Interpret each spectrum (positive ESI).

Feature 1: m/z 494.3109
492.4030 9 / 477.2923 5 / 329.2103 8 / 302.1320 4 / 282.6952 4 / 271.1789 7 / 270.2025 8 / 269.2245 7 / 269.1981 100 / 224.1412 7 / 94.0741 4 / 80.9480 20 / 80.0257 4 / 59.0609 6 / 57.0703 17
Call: Low-mass fragments fit 59.0609 C2H7N2+, 57.0703 C4H9+. RT 5.0 min.

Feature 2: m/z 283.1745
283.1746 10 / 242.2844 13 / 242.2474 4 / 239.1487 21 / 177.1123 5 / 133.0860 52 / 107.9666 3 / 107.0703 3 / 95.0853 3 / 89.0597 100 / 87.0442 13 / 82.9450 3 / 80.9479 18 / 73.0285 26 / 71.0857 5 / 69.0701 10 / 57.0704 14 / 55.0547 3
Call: [M+H]+ of C12H26O7, probably Hexaethylene glycol, OCCOCCOCCOCCOCCOCCO. RT 5.2 min.
Fragment ions: 283.1746 precursor; 239.1487 C10H23O6+ (C2H4O lost); 177.1123 C8H17O4+; 133.0860 C6H13O3+; 89.0597 C4H9O2+; 87.0442 C4H7O2+; 73.0285 C3H5O2+; 71.0857 C5H11+; 69.0701 C5H9+; 57.0704 C4H9+
Possible structures for C12H26O7 [M+H]+ (probability): Hexaethylene glycol, OCCOCCOCCOCCOCCOCCO: 0.87; other: 0.13

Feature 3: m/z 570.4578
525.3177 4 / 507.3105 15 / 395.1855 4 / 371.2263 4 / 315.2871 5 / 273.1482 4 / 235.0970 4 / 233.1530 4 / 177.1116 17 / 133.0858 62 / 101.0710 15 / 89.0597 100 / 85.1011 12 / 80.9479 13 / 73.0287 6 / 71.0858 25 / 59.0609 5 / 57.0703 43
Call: [M+NH4]+ of C29H60O9; a weak lead is CCCCCCCCCCCCCOCCOCCOCCOCCOCCOCCOCCOCCO or something close to it. RT 5.2 min.
Fragment ions: 371.2263 C16H35O9+; 233.1530 C15H21O2+; 177.1116 C8H17O4+; 133.0858 C6H13O3+; 89.0597 C4H9O2+; 85.1011 C6H13+; 73.0287 C3H5O2+; 71.0858 C5H11+; 57.0703 C4H9+
Possible structures for C29H60O9 [M+NH4]+ (probability): CCCCCCCCCCCCCOCCOCCOCCOCCOCCOCCOCCOCCO: 0.53; CC(C)CCCCCCCCCCOCCOCCOCCOCCOCCOCCOCCOCCO: 0.05; CCCCCCCCCCCC(C)OCCOCCOCCOCCOCCOCCOCCOCCO: 0.04; other: 0.38

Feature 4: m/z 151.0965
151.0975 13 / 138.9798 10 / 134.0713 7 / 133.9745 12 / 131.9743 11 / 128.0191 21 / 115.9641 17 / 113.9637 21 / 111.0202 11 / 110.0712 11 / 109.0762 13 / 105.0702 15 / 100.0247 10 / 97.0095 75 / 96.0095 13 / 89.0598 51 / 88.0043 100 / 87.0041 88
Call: Ion formula C6H15O4+; adduct and structure open. Some main peaks are unassigned, so the spectrum may be mixed. RT 5.0 min.

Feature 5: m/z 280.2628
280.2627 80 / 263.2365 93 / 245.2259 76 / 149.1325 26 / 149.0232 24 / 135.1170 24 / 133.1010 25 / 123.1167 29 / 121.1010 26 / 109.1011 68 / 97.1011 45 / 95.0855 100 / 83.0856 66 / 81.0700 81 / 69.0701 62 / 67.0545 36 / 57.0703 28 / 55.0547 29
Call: A weak lead: FA 18:2 amide, C18H33NO, [M+H]+. RT 5.0 min.
Fragment ions: 280.2627 precursor; 263.2365 C18H31O+ (NH3 lost); 245.2259 C18H29+ (H2O + NH3 lost); 149.1325 C11H17+; 135.1170 C10H15+; 133.1010 C10H13+; 123.1167 C9H15+; 121.1010 C9H13+; 109.1011 C8H13+; 97.1011 C7H13+; 95.0855 C7H11+; 83.0856 C6H11+; 81.0700 C6H9+; 69.0701 C5H9+; 67.0545 C5H7+; 57.0703 C4H9+; 55.0547 C4H7+

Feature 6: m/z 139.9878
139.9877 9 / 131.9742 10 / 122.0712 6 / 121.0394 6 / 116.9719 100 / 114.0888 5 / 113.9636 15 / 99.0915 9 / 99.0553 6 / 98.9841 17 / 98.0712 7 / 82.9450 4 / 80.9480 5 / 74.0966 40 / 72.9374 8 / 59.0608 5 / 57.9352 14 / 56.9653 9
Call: Reads as inorganic or metal-containing ion. A better scan would help confirm this. RT 5.0 min.

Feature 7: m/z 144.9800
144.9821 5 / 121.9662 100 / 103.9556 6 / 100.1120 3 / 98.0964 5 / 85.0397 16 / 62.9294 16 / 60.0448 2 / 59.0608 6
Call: Reads as inorganic or metal-containing ion. A better scan would help confirm this. RT 5.1 min.

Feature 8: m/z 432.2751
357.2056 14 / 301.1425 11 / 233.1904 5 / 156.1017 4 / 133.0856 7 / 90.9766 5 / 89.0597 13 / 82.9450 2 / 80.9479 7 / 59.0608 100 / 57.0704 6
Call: Ion formula C25H38NO5+; adduct and structure open. A better scan would help confirm this. Some main peaks are unassigned, so the spectrum may be mixed. RT 5.1 min.

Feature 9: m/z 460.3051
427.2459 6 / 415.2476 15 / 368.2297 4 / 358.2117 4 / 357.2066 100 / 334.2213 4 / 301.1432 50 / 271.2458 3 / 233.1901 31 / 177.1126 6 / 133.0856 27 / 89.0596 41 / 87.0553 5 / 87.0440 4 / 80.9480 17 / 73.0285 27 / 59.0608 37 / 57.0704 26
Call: C27H42NO5+; most likely C27H38O5 as [M+NH4]+. No structure assigned. RT 5.1 min.
Fragment ions: 415.2476 C25H35O5+ (C2H7N lost); 357.2066 C22H29O4+; 301.1432 C18H21O4+; 233.1901 C16H25O+; 73.0285 C3H5O2+; 57.0704 C4H9+

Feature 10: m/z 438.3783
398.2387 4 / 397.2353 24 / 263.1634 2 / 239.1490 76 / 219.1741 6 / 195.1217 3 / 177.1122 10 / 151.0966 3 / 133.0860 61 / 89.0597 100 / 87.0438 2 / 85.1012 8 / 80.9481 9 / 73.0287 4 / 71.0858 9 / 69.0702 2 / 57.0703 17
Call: C23H52NO6+; most likely C23H48O6 as [M+NH4]+. No structure assigned. Class: Organooxygen compounds. RT 5.1 min.
Fragment ions: 239.1490 C10H23O6+; 219.1741 C15H23O+; 85.1012 C6H13+; 71.0858 C5H11+; 57.0703 C4H9+
Possible structures for C23H48O6 [M+NH4]+ (probability): 2-[2-[2-[2-(2-tridecoxyethoxy)ethoxy]ethoxy]ethoxy]ethanol, CCCCCCCCCCCCCOCCOCCOCCOCCOCCO: 0.13; CCCCCCCCCCCC(C)OCCOCCOCCOCCOCCO (in silico): 0.08; CCCCCCCC(CCCCC)OCCOCCOCCOCCOCCO: 0.03; other: 0.76

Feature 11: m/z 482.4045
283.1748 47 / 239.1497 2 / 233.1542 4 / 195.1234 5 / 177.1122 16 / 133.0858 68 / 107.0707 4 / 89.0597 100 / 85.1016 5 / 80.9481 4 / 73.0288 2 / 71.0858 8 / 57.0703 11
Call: C25H56NO7+; most likely C25H52O7 as [M+NH4]+. No structure assigned. RT 5.1 min.
Fragment ions: 283.1748 C12H27O7+; 233.1542 C15H21O2+; 195.1234 C8H19O5+; 85.1016 C6H13+; 71.0858 C5H11+; 57.0703 C4H9+
Possible structures for C25H52O7 [M+NH4]+ (probability): CCCCCCCCCCCCCOCCOCCOCCOCCOCCOCCO: 0.27; CCCCCCCCCCCC(C)OCCOCCOCCOCCOCCOCCO (in silico): 0.08; other: 0.65

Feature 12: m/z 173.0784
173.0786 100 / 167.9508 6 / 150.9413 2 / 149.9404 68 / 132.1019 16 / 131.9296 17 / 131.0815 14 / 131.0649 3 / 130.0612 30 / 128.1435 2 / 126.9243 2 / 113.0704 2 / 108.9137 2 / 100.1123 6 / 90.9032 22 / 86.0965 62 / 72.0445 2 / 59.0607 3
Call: Low-mass fragments fit 131.0815 C5H11N2O2+. RT 5.2 min.

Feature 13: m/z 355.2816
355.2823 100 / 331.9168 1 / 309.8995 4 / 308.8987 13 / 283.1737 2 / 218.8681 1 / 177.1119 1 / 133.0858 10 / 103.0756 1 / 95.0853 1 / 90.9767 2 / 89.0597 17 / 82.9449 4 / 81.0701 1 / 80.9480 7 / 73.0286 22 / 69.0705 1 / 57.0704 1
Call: Low-mass fragments fit 95.0853 C7H11+, 89.0597 C4H9O2+, 73.0286 C3H5O2+, 57.0704 C4H9+. Often a marker: 89.0597 (polyethylene glycol unit); isomers are possible. RT 5.1 min.

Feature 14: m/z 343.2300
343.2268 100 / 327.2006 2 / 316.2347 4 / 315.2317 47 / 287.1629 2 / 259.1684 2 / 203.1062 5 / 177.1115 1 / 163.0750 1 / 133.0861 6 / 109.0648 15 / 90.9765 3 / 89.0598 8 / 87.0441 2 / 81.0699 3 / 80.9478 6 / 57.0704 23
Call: Low-mass fragments fit 89.0598 C4H9O2+, 87.0441 C4H7O2+, 81.0699 C6H9+, 57.0704 C4H9+. Often a marker: 89.0598 (polyethylene glycol unit); isomers are possible. RT 5.1 min.

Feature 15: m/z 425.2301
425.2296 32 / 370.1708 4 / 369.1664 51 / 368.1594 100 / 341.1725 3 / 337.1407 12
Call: Tentative composition C24H34NaO5+. Another ion of the same compound would help confirm this. RT 5.1 min.
Fragment ions: 425.2296 precursor; 369.1664 C20H26NaO5+ (C4H8 lost); 368.1594 C20H25NaO5+•; 337.1407 C19H22NaO4+ (C5H12O lost)

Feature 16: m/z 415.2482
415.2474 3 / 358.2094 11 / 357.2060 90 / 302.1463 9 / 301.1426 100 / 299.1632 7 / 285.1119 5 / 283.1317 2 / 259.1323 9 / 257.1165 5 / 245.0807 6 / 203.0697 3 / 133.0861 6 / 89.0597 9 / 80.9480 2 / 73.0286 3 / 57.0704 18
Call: Tentative composition C25H35O5+. RT 5.1 min.
Fragment ions: 415.2474 precursor; 357.2060 C22H29O4+ (C3H6O lost); 301.1426 C18H21O4+; 299.1632 C19H23O3+; 285.1119 C17H17O4+; 259.1323 C16H19O3+; 257.1165 C16H17O3+; 245.0807 C14H13O4+; 57.0704 C4H9+

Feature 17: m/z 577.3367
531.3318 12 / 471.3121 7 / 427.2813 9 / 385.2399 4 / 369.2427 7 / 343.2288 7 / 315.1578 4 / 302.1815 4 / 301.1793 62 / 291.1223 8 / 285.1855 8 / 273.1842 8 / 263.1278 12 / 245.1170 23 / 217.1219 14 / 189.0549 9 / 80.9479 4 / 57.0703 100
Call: C32H49O9+; most likely C32H48O9 as [M+H]+. No structure assigned. RT 5.1 min.
Fragment ions: 531.3318 C31H47O7+ (CH2O2 lost); 471.3121 C29H43O5+; 369.2427 C24H33O3+; 343.2288 C22H31O3+; 301.1793 C19H25O3+; 291.1223 C16H19O5+; 285.1855 C19H25O2+; 273.1842 C18H25O2+; 263.1278 C15H19O4+; 245.1170 C15H17O3+; 217.1219 C14H17O2+; 189.0549 C11H9O3+; 57.0703 C4H9+

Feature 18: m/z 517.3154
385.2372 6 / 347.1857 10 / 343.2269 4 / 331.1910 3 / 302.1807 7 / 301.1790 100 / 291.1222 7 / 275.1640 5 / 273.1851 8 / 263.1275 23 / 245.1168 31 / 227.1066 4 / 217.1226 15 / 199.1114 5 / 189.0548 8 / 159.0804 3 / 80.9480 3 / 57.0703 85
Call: Tentative composition C30H45O7+. Another ion of the same compound would help confirm this. RT 5.1 min.
Fragment ions: 385.2372 C24H33O4+; 347.1857 C20H27O5+; 301.1790 C19H25O3+; 291.1222 C16H19O5+; 275.1640 C17H23O3+; 273.1851 C18H25O2+; 263.1275 C15H19O4+; 245.1168 C15H17O3+; 227.1066 C15H15O2+; 217.1226 C14H17O2+; 199.1114 C14H15O+; 189.0548 C11H9O3+; 57.0703 C4H9+

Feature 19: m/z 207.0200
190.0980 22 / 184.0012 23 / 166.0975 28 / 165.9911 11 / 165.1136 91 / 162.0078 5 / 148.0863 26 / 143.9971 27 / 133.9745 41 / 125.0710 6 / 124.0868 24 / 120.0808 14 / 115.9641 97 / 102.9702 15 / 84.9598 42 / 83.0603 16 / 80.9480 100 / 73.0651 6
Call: Reads as inorganic or metal-containing ion. A better scan would help confirm this. RT 5.1 min.

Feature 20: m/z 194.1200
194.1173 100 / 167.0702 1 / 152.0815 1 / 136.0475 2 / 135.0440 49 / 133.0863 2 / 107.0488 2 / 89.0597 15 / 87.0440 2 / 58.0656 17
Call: C11H16NO2+; most likely C11H15NO2 as [M+H]+. No structure assigned. RT 5.1 min.
Fragment ions: 194.1173 precursor; 135.0440 C8H7O2+ (C3H9N lost); 107.0488 C7H7O+ (C4H9NO lost); 58.0656 C3H8N+
Possible structures for C11H15NO2 [M+H]+ (probability): Butyl 4-aminobenzoate, CCCCOC(=O)c1ccc(N)cc1: 0.20; pentyl pyridine-4-carboxylate, CCCCCOC(=O)c1ccncc1: 0.04; other: 0.76

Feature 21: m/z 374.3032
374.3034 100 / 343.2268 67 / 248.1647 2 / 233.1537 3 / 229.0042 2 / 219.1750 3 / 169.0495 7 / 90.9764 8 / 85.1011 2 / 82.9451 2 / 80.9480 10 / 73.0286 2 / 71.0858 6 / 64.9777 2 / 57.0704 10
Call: Low-mass fragments fit 71.0858 C5H11+, 57.0704 C4H9+. RT 5.2 min.

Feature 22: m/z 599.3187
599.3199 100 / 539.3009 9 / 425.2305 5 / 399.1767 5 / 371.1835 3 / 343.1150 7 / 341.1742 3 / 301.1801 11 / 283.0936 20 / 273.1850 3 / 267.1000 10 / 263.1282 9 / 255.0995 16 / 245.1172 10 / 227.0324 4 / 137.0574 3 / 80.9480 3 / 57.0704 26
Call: C32H48NaO9+; most likely C32H48O9 as [M+Na]+. No structure assigned. A better scan would help confirm this. RT 5.1 min.
Fragment ions: 599.3199 precursor; 399.1767 C21H28NaO6+; 343.1150 C17H20NaO6+; 301.1801 C19H25O3+; 283.0936 C15H16NaO4+; 273.1850 C18H25O2+; 263.1282 C15H19O4+; 255.0995 C14H16NaO3+; 245.1172 C15H17O3+; 137.0574 C6H10NaO2+; 57.0704 C4H9+

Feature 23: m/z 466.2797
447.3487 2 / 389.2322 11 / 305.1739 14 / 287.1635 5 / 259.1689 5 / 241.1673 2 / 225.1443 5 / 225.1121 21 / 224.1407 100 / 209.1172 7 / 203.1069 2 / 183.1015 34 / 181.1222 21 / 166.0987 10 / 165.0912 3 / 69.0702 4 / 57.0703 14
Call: C25H40NO7+; most likely C25H36O7 as [M+NH4]+. No structure assigned. RT 5.0 min.
Fragment ions: 389.2322 C23H33O5+ (C2H7NO2 lost); 305.1739 C18H25O4+; 287.1635 C18H23O3+; 259.1689 C17H23O2+; 225.1121 C12H17O4+; 224.1407 C13H20O3+•; 209.1172 C12H17O3+; 183.1015 C10H15O3+; 181.1222 C11H17O2+; 69.0702 C5H9+; 57.0703 C4H9+

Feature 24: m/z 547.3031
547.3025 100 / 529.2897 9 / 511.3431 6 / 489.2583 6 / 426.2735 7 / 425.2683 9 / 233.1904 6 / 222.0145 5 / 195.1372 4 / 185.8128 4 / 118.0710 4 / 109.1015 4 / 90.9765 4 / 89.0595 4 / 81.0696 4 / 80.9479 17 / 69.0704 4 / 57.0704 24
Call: Tentative composition C32H44NaO6+. Another ion of the same compound would help confirm this. RT 5.2 min.
Fragment ions: 547.3025 precursor; 529.2897 C32H42NaO5+ (H2O lost); 489.2583 C29H38NaO5+ (C3H6O lost); 426.2735 C25H39NaO4+•; 233.1904 C16H25O+; 195.1372 C12H19O2+; 109.1015 C8H13+; 81.0696 C6H9+; 69.0704 C5H9+; 57.0704 C4H9+

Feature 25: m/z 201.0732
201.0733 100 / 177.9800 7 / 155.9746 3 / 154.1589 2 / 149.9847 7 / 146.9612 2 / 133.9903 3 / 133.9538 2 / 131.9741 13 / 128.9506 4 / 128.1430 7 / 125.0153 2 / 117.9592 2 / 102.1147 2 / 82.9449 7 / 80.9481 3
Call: Reads as inorganic or metal-containing ion. RT 5.0 min.

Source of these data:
Source given for the study: environmental samples
Mass spectrometer: Q Exactive
Preparation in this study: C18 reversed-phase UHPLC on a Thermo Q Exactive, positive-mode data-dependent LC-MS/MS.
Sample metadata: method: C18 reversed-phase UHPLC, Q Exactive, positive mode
Dataset: EMP 500 Metabolomics
Keywords: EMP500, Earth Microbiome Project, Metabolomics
